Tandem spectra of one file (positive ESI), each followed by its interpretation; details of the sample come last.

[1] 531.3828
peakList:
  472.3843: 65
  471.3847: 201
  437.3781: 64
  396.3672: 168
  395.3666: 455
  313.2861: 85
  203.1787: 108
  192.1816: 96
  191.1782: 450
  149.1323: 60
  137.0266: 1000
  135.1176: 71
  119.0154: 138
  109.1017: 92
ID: By mass alone: 109.1017 C8H13+. Candidate ion formulas, none certain: C28H55N2O5S+ (score 0.50, explains 96%). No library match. RT = 14.8 min

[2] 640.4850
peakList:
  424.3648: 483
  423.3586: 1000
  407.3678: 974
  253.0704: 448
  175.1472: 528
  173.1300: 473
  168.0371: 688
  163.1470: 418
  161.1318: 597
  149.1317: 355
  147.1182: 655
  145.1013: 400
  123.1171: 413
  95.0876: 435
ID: Tentative composition C40H66NO5+. A better scan would help confirm this. (p = 0.58). RT = 14.8 min.
Peak assignments: m/z 423.3586 C30H47O+ | m/z 407.3678 C30H47+ | m/z 147.1182 C11H15+ | m/z 145.1013 C11H13+

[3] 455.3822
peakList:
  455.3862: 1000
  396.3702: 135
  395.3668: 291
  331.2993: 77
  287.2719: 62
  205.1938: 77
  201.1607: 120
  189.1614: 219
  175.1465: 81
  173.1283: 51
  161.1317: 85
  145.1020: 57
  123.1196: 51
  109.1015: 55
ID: The ion is C31H51O2+. A better scan would help confirm this. (p = 0.90). RT = 14.9 min.
Peak assignments: m/z 455.3862 C31H51O2+ precursor | m/z 395.3668 C29H47+ | m/z 331.2993 C23H39O+ | m/z 287.2719 C21H35+ | m/z 205.1938 C15H25+ | m/z 189.1614 C14H21+ | m/z 145.1020 C11H13+ | m/z 109.1015 C8H13+

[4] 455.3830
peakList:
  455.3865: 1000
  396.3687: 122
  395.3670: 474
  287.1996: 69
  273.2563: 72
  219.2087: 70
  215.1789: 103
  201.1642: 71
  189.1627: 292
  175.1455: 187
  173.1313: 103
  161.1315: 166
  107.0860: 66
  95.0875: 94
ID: The ion is C31H51O2+. A better scan would help confirm this. (p = 0.93). RT = 14.9 min.
Peak assignments: m/z 455.3865 C31H51O2+ precursor | m/z 395.3670 C29H47+ | m/z 287.1996 C19H27O2+ | m/z 273.2563 C20H33+ | m/z 219.2087 C16H27+ | m/z 215.1789 C16H23+ | m/z 201.1642 C15H21+ | m/z 189.1627 C14H21+ | m/z 173.1313 C13H17+ | m/z 107.0860 C8H11+

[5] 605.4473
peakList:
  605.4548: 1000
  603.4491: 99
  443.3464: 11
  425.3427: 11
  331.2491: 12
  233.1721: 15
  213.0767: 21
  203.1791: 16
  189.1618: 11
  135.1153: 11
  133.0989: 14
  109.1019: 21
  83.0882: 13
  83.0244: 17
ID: By mass alone: 109.1019 C8H13+, 83.0244 C3H3N2O+. No formula scored well. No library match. RT = 14.9 min

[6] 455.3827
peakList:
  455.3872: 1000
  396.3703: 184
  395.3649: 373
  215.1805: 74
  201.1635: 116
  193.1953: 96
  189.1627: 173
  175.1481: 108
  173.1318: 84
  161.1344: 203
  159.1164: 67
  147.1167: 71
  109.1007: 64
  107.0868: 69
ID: The ion is C31H51O2+. A better scan would help confirm this. (p = 0.92). RT = 14.9 min.
Peak assignments: m/z 455.3872 C31H51O2+ precursor | m/z 395.3649 C29H47+ | m/z 215.1805 C16H23+ | m/z 201.1635 C15H21+ | m/z 193.1953 C14H25+ | m/z 189.1627 C14H21+ | m/z 173.1318 C13H17+ | m/z 159.1164 C12H15+ | m/z 147.1167 C11H15+ | m/z 109.1007 C8H13+ | m/z 107.0868 C8H11+

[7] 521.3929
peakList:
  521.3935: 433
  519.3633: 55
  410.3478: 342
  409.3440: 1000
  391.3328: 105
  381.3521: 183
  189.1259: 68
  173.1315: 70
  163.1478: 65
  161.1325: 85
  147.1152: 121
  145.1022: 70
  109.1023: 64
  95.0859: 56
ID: Candidate ion formulas, none certain: C30H53N2O5+ (score 0.56, explains 93%). The first would be C30H52N2O5 as [M+H]+. If C30H53N2O5+: assigned ions: 381.3521 C28H45+, 189.1259 C13H17O+, 173.1315 C13H17+, 147.1152 C11H15+, 145.1022 C11H13+, 109.1023 C8H13+, 95.0859 C7H11+. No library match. RT = 14.9 min

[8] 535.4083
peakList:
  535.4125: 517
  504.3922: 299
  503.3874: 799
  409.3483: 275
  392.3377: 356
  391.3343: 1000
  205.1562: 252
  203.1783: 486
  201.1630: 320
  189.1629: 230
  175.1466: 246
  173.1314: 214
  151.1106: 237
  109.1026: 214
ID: By mass alone: 109.1026 C8H13+. Candidate ion formulas, none certain: C31H55N2O5+ (score 0.18, explains 100%). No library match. RT = 15.0 min

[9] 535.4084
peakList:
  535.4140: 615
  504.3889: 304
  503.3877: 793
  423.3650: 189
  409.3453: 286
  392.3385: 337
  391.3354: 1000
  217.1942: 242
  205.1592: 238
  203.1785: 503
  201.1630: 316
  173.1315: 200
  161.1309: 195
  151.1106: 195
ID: Candidate ion formulas, none certain: C31H55N2O5+ (score 0.14, explains 96%). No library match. RT = 15.0 min

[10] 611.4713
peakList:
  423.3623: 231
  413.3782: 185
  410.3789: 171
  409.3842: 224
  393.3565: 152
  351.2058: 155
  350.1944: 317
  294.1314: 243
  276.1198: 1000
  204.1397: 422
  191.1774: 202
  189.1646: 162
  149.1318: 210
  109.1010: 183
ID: The ion is C39H63O5+. A better scan would help confirm this. Some main peaks are unassigned, so the spectrum may be mixed. RT = 15.0 min

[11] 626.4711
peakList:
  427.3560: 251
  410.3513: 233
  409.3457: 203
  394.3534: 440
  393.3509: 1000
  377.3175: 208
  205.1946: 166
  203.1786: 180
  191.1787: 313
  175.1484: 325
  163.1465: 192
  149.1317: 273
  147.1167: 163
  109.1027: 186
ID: By mass alone: 109.1027 C8H13+. No formula scored well. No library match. RT = 15.0 min

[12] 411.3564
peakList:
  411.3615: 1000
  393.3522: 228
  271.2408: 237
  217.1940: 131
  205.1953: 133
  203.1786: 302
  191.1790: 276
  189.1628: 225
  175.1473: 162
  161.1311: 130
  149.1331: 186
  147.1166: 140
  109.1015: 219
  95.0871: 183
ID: By mass alone: 109.1015 C8H13+, 95.0871 C7H11+. Candidate ion formulas, none certain: C24H47N2O3+ (score 0.32, explains 84%). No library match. RT = 15.0 min

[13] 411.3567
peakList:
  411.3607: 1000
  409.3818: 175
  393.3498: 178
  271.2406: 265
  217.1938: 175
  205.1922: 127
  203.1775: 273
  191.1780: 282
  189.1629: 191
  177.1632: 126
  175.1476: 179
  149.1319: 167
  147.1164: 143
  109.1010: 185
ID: Tentative composition C29H47O+. A better scan would help confirm this. (p = 0.84). RT = 15.0 min.
Peak assignments: m/z 411.3607 C29H47O+ precursor | m/z 393.3498 C29H45+ | m/z 271.2406 C20H31+ | m/z 217.1938 C16H25+ | m/z 203.1775 C15H23+ | m/z 189.1629 C14H21+ | m/z 177.1632 C13H21+ | m/z 147.1164 C11H15+ | m/z 109.1010 C8H13+

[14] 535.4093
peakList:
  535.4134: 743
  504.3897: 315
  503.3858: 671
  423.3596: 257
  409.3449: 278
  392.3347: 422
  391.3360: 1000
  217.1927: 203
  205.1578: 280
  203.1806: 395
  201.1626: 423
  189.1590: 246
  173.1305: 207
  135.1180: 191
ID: Precursor loses CH4O to 503.3858. Candidate ion formulas, none certain: C31H55N2O5+ (score 0.26, explains 100%). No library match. RT = 15.0 min

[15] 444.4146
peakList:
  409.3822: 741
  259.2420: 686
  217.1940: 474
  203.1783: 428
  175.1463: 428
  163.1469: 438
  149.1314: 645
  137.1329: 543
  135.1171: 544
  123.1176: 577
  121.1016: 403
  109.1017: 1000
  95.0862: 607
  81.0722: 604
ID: C30H54NO+; most likely C30H50O as [M+NH4]+. No structure assigned. A better scan would help confirm this. (p = 0.80). RT = 15.0 min.
Peak assignments: m/z 409.3822 C30H49+ | m/z 259.2420 C19H31+ | m/z 217.1940 C16H25+ | m/z 203.1783 C15H23+ | m/z 137.1329 C10H17+ | m/z 109.1017 C8H13+ | m/z 95.0862 C7H11+
Ranked candidates: 15% 2,3-Oxidosqualene, CC(C)=CCCC(C)=CCCC(C)=CCCC=C(C)CCC=C(C)CCC1OC1(C)C as [M+NH4]+ | 3% C=CC(C)(O)CCC=C(C)CCC=C(C)CCC=C(C)CCC=C(C)CCC=C(C)C as [M+NH4]+ | 3% 12-hydroxysqualene, CC(C)=CCCC(C)=CCCC(C)=CCC(O)C=C(C)CCC=C(C)CCC=C(C)C as [M+NH4]+ | 3% CC(C)=CCCC(C)(O)C1CCC2(C)C1CCC1C3(C)CCC(N)C(C)(C)C3CCC12C as [M+H]+ | 76% none of these

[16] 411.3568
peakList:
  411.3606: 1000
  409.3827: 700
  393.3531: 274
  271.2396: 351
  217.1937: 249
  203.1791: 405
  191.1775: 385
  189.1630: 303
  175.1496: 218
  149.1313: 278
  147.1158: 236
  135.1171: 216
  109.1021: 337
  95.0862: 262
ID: Tentative composition C29H47O+. A better scan would help confirm this. (p = 0.74). RT = 15.0 min.
Peak assignments: m/z 411.3606 C29H47O+ precursor | m/z 393.3531 C29H45+ | m/z 271.2396 C20H31+ | m/z 217.1937 C16H25+ | m/z 203.1791 C15H23+ | m/z 189.1630 C14H21+ | m/z 147.1158 C11H15+ | m/z 109.1021 C8H13+ | m/z 95.0862 C7H11+

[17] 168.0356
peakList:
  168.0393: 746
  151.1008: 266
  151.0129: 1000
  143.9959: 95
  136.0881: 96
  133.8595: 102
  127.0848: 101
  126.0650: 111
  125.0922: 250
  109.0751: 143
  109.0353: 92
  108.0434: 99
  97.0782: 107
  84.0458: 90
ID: No formula scored well. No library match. RT = 15.0 min

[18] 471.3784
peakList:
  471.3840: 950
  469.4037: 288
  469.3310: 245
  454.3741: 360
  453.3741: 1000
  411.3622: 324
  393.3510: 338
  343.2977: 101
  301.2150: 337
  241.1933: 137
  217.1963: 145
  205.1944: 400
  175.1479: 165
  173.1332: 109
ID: Tentative composition C31H51O3+. A better scan would help confirm this. (p = 0.73). RT = 15.1 min.
Peak assignments: m/z 471.3840 C31H51O3+ precursor | m/z 453.3741 C31H49O2+ | m/z 411.3622 C29H47O+ | m/z 393.3510 C29H45+ | m/z 343.2977 C24H39O+ | m/z 301.2150 C20H29O2+ | m/z 241.1933 C18H25+ | m/z 217.1963 C16H25+ | m/z 205.1944 C15H25+ | m/z 173.1332 C13H17+

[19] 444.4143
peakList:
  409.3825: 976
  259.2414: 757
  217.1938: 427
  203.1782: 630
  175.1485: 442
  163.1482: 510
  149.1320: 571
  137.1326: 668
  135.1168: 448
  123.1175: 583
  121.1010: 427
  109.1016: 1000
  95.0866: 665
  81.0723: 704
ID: C30H54NO+; most likely C30H50O as [M+NH4]+. No structure assigned. A better scan would help confirm this. (p = 0.89). RT = 15.1 min.
Peak assignments: m/z 409.3825 C30H49+ | m/z 259.2414 C19H31+ | m/z 217.1938 C16H25+ | m/z 203.1782 C15H23+ | m/z 137.1326 C10H17+ | m/z 109.1016 C8H13+ | m/z 95.0866 C7H11+
Ranked candidates: 16% 2,3-Oxidosqualene, CC(C)=CCCC(C)=CCCC(C)=CCCC=C(C)CCC=C(C)CCC1OC1(C)C as [M+NH4]+ | 3% C=CC(C)(O)CCC=C(C)CCC=C(C)CCC=C(C)CCC=C(C)CCC=C(C)C as [M+NH4]+ | 3% 12-hydroxysqualene, CC(C)=CCCC(C)=CCCC(C)=CCC(O)C=C(C)CCC=C(C)CCC=C(C)C as [M+NH4]+ | 3% CC(C)=CCCC(C)(O)C1CCC2(C)C1CCC1C3(C)CCC(N)C(C)(C)C3CCC12C as [M+H]+ | 75% none of these

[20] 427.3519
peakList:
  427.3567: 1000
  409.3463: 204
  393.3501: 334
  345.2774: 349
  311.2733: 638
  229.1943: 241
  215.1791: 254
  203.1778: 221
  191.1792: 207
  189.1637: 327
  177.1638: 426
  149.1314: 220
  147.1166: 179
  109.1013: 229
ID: Candidate ion formulas, none certain: C24H47N2O4+ (score 0.63, explains 100%); C29H47O2+ (score 0.14, explains 92%). The first would be C24H46N2O4 as [M+H]+. If C24H47N2O4+: fragment formulas: 409.3463 C24H45N2O3+, 311.2733 C23H35+, 229.1943 C17H25+, 215.1791 C16H23+, 203.1778 C15H23+, 189.1637 C14H21+, 177.1638 C13H21+, 147.1166 C11H15+, 109.1013 C8H13+. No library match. RT = 15.1 min

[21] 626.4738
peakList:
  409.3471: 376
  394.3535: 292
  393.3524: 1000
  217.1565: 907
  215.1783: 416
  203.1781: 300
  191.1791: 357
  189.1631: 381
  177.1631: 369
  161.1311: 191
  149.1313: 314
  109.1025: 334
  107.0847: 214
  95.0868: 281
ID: By mass alone: 109.1025 C8H13+, 95.0868 C7H11+. Candidate ion formulas, none certain: C39H64NO5+ (score 0.21, explains 95%). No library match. RT = 15.1 min

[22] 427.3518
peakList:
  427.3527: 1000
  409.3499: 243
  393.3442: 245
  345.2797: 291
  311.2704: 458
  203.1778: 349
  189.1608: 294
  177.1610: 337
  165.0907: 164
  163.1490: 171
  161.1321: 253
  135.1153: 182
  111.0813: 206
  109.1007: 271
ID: Tentative composition C29H47O2+. A better scan would help confirm this. (p = 0.89). RT = 15.1 min.
Peak assignments: m/z 427.3527 C29H47O2+ precursor | m/z 409.3499 C29H45O+ | m/z 345.2797 C23H37O2+ | m/z 311.2704 C23H35+ | m/z 203.1778 C15H23+ | m/z 165.0907 C10H13O2+ | m/z 111.0813 C7H11O+ | m/z 109.1007 C8H13+

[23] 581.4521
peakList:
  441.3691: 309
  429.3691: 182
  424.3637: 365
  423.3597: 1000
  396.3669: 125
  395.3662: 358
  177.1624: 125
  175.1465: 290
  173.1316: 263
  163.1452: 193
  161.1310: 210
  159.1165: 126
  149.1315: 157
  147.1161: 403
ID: Tentative composition C38H61O4+. (p = 0.72). RT = 15.1 min.
Peak assignments: m/z 441.3691 C30H49O2+ | m/z 429.3691 C29H49O2+ | m/z 423.3597 C30H47O+ | m/z 395.3662 C29H47+ | m/z 177.1624 C13H21+ | m/z 173.1316 C13H17+ | m/z 159.1165 C12H15+ | m/z 147.1161 C11H15+

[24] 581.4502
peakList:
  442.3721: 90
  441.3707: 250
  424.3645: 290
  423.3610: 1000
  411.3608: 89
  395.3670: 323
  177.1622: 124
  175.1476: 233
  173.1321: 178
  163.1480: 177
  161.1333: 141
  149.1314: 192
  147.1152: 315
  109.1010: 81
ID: Tentative composition C38H61O4+. (p = 0.72). RT = 15.2 min.
Peak assignments: m/z 441.3707 C30H49O2+ | m/z 423.3610 C30H47O+ | m/z 411.3608 C29H47O+ | m/z 395.3670 C29H47+ | m/z 177.1622 C13H21+ | m/z 173.1321 C13H17+ | m/z 147.1152 C11H15+ | m/z 109.1010 C8H13+

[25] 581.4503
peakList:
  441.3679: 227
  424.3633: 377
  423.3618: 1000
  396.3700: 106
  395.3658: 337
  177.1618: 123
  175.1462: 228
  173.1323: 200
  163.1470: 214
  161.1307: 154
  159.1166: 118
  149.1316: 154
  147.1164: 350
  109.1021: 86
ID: Tentative composition C38H61O4+. (p = 0.72). RT = 15.2 min.
Peak assignments: m/z 441.3679 C30H49O2+ | m/z 423.3618 C30H47O+ | m/z 395.3658 C29H47+ | m/z 177.1618 C13H21+ | m/z 173.1323 C13H17+ | m/z 159.1166 C12H15+ | m/z 147.1164 C11H15+ | m/z 109.1021 C8H13+

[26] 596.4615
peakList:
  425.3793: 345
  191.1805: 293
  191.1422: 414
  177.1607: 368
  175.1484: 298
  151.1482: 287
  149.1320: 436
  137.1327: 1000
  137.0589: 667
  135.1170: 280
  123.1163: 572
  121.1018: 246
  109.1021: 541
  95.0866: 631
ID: By mass alone: 109.1021 C8H13+, 95.0866 C7H11+. Candidate ion formulas, none certain: C33H62N3O6+ (score 0.10, explains 96%). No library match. RT = 15.2 min

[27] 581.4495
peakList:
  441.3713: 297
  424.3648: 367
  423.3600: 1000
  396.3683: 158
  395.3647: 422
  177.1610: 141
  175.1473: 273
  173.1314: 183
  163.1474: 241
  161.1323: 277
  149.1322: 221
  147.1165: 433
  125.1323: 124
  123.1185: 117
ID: Tentative composition C38H61O4+. (p = 0.72). RT = 15.2 min.
Peak assignments: m/z 441.3713 C30H49O2+ | m/z 423.3600 C30H47O+ | m/z 395.3647 C29H47+ | m/z 173.1314 C13H17+ | m/z 147.1165 C11H15+ | m/z 125.1323 C9H17+

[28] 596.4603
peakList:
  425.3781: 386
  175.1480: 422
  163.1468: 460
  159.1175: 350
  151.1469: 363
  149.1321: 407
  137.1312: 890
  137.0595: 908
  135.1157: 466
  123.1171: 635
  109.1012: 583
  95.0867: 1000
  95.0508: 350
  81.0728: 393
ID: By mass alone: 95.0867 C7H11+, 95.0508 C6H7O+. No formula scored well. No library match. RT = 15.2 min

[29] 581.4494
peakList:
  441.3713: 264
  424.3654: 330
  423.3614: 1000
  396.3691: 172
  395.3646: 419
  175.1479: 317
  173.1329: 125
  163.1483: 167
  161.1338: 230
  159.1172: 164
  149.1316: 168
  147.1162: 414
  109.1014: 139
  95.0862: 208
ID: Tentative composition C38H61O4+. (p = 0.72). RT = 15.2 min.
Peak assignments: m/z 441.3713 C30H49O2+ | m/z 423.3614 C30H47O+ | m/z 395.3646 C29H47+ | m/z 173.1329 C13H17+ | m/z 159.1172 C12H15+ | m/z 147.1162 C11H15+ | m/z 109.1014 C8H13+ | m/z 95.0862 C7H11+

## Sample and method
Source given for the study: eudicotyledons
Acquired on: Maxis II q-TOF
Preparation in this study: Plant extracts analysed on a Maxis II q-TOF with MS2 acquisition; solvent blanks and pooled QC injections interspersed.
Dataset: Various plant parts
Keywords: Euphorbia, LC-MS
